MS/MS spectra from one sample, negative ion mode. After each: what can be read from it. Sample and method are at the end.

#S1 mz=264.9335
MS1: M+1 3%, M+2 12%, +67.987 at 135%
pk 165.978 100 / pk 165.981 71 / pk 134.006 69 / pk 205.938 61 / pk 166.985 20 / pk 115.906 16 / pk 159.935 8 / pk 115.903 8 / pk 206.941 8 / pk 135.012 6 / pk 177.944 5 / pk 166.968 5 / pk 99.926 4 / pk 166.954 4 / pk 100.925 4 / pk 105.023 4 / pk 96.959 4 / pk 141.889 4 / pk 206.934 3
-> Reads as inorganic or metal-containing ion. Estimated probability 0.80. RT 764 s. CE 15.

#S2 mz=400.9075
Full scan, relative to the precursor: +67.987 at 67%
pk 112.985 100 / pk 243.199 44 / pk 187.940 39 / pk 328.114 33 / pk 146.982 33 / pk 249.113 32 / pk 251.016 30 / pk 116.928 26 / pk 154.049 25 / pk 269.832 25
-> Likely salt cluster ion: C6H6O12Na4K-. A better scan would help confirm this. Estimated probability 0.94. RT 765 s. CE 15.

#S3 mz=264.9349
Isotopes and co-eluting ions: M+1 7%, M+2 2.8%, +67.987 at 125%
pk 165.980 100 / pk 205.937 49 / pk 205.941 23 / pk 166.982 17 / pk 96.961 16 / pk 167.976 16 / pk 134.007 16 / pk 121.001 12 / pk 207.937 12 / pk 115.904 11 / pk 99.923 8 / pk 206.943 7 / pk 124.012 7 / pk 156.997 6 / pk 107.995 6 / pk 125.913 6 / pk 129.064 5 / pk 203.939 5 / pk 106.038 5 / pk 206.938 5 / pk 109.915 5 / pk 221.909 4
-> Reads as inorganic or metal-containing ion. Estimated probability 0.80. RT 772 s. CE 15.

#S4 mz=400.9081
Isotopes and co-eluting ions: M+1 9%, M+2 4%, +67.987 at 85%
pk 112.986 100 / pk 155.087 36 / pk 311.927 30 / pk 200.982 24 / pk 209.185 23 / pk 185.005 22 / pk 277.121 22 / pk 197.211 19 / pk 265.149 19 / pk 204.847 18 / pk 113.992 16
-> Likely salt cluster ion: C6H6O12Na4K-. A better scan would help confirm this. Estimated probability 0.94. RT 773 s. CE 15.

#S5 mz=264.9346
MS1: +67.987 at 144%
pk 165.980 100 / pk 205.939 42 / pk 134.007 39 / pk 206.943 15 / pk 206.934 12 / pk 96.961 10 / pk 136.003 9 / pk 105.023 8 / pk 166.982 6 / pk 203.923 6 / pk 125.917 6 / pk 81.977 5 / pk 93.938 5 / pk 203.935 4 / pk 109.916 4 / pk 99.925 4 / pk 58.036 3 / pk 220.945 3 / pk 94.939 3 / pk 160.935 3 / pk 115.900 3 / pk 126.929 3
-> Reads as inorganic or metal-containing ion. Estimated probability 0.80. RT 780 s. CE 15.

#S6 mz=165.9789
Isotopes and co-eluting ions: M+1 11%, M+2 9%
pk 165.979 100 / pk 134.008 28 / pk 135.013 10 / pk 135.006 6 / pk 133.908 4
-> Tentatively 2-Mercaptobenzothiazole, Sc1nc2ccccc2s1 or a related isomer (C7H5NS2, [M-H]-). Estimated probability 0.64. RT 788 s. CE 15.
Peaks: 134.008 = C7H4NS- (S lost) | 165.979 = precursor
Structure candidates for C7H5NS2 [M-H]-, most likely first: 2-Mercaptobenzothiazole, Sc1nc2ccccc2s1 (0.38) | 1H-2,1-benzothiazole-3-thione, S=c1s[nH]c2ccccc12 (0.06) | 1,2-benzodithiol-3-imine, N=c1ssc2ccccc12 (0.04) | other (0.52)

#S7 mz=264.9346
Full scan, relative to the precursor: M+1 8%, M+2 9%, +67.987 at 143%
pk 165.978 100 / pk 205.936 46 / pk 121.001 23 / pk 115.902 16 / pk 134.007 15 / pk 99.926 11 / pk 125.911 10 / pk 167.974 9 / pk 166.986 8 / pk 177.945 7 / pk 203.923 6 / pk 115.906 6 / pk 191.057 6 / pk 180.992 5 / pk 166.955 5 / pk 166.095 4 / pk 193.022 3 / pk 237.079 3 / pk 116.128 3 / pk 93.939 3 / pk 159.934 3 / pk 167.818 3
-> Reads as inorganic or metal-containing ion. Estimated probability 0.80. RT 788 s. CE 15.

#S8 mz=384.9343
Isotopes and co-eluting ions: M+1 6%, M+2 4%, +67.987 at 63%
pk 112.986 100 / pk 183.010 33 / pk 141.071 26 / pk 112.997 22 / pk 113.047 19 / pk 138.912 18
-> Reads as inorganic or metal-containing ion. A better scan would help confirm this. Estimated probability 0.78. RT 797 s. CE 15.

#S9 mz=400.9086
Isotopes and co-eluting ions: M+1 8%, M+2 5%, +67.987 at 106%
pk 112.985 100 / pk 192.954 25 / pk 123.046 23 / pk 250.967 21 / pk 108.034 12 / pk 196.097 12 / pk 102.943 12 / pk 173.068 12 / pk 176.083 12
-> Reads as inorganic or metal-containing ion. A better scan would help confirm this. Estimated probability 0.78. RT 798 s. CE 15.

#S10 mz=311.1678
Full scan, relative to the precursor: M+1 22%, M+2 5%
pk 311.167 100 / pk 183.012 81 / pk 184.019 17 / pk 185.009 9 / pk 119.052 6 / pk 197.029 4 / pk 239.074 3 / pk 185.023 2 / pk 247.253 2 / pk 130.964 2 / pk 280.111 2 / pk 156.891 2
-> C17H27O3S-; most likely C17H28O3S as [M-H]-. No structure assigned. Class: Benzene and substituted derivatives. A better scan would help confirm this. Estimated probability 0.92. RT 808 s. CE 15.
Peaks: 183.012 = C8H7O3S- (C9H20 lost) | 197.029 = C9H9O3S- (C8H18 lost) | 311.167 = precursor
Structure candidates for C17H28O3S [M-H]-, most likely first: 4-undecylbenzenesulfonic acid, CCCCCCCCCCCc1ccc(S(=O)(=O)O)cc1 (0.18) | other (0.82)

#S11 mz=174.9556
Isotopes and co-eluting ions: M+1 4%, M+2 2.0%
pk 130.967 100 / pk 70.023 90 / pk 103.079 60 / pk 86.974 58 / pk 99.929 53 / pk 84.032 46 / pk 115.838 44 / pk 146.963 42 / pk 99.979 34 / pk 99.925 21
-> Reads as inorganic or metal-containing ion. A better scan would help confirm this. Estimated probability 0.78. RT 815 s. CE 15.

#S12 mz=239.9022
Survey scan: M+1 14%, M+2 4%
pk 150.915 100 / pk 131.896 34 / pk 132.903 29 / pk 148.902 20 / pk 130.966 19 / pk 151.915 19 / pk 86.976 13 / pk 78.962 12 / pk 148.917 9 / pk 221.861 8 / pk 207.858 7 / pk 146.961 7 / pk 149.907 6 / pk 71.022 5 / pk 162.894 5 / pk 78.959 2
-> Reads as inorganic or metal-containing ion. A better scan would help confirm this. Estimated probability 0.78. RT 819 s. CE 15.

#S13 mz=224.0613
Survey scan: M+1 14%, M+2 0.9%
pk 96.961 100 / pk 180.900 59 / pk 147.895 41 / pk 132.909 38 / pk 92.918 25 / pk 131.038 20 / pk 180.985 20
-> Reads as multiply charged ion. This ion alone may not settle the call. Estimated probability 0.90. RT 821 s. CE 15.

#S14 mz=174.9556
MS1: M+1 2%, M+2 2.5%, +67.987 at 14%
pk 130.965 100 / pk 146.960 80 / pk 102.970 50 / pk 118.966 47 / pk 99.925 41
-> Reads as inorganic or metal-containing ion. A better scan would help confirm this. Estimated probability 0.78. RT 824 s. CE 15.

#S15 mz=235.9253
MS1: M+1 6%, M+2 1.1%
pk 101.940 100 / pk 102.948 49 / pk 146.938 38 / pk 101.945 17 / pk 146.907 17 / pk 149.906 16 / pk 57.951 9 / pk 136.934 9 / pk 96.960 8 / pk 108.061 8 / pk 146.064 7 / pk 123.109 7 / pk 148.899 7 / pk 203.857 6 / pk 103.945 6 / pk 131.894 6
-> Reads as inorganic or metal-containing ion. Estimated probability 0.80. RT 828 s. CE 15.

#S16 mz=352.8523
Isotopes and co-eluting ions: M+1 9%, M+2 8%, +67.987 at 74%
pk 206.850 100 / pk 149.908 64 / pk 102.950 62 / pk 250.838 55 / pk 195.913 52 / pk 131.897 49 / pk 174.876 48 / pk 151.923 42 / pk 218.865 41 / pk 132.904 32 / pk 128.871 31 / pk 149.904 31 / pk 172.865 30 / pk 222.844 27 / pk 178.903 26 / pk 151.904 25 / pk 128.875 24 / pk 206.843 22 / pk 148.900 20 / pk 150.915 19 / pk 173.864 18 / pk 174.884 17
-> Reads as inorganic or metal-containing ion. A better scan would help confirm this. Estimated probability 0.78. RT 833 s. CE 15.

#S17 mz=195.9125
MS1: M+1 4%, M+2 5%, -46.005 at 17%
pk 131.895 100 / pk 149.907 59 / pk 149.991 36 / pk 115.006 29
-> The ion is C5HCl3NO-. A better scan would help confirm this. Some main peaks are unassigned, so the spectrum may be mixed. RT 834 s. CE 15.

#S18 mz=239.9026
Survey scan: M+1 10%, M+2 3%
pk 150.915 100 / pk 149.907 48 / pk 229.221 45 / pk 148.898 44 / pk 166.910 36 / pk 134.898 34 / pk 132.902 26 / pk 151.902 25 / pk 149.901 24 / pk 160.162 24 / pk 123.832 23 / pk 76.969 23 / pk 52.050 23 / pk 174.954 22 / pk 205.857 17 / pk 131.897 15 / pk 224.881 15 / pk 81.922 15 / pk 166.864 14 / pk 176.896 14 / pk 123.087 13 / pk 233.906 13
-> Reads as inorganic or metal-containing ion. A better scan would help confirm this. Estimated probability 0.78. RT 835 s. CE 15.

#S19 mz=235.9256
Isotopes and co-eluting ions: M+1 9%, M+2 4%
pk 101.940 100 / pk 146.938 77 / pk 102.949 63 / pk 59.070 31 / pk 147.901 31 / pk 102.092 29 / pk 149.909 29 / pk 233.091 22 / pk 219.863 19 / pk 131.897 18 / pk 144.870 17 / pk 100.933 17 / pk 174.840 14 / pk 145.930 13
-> Reads as inorganic or metal-containing ion. Estimated probability 0.80. RT 836 s. CE 15.

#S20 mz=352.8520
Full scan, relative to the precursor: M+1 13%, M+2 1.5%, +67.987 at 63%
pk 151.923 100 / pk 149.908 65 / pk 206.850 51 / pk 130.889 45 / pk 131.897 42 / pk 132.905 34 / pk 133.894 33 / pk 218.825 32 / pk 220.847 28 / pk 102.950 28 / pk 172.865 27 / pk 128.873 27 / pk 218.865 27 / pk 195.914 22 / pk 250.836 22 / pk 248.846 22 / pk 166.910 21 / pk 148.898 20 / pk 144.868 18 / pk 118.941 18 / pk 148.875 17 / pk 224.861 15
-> Reads as inorganic or metal-containing ion. A better scan would help confirm this. Estimated probability 0.78. RT 840 s. CE 15.

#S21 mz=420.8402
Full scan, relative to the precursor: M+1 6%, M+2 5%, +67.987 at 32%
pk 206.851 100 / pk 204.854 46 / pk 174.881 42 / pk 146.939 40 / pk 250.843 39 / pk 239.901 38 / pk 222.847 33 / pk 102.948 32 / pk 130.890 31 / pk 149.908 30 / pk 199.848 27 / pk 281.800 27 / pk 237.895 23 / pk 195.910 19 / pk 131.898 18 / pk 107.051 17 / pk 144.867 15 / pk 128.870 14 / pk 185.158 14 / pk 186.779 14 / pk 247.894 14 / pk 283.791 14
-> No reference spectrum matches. No confident formula. RT 842 s. CE 15.

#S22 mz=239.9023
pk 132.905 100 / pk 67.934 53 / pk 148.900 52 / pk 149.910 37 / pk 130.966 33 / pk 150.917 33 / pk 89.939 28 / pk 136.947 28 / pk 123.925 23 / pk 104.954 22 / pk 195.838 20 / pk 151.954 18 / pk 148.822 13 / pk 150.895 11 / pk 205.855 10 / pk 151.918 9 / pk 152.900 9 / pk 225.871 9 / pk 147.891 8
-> Reads as inorganic or metal-containing ion. A better scan would help confirm this. Estimated probability 0.78. RT 843 s. CE 15.

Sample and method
Acquired on: Waters SYNAPT G2-S
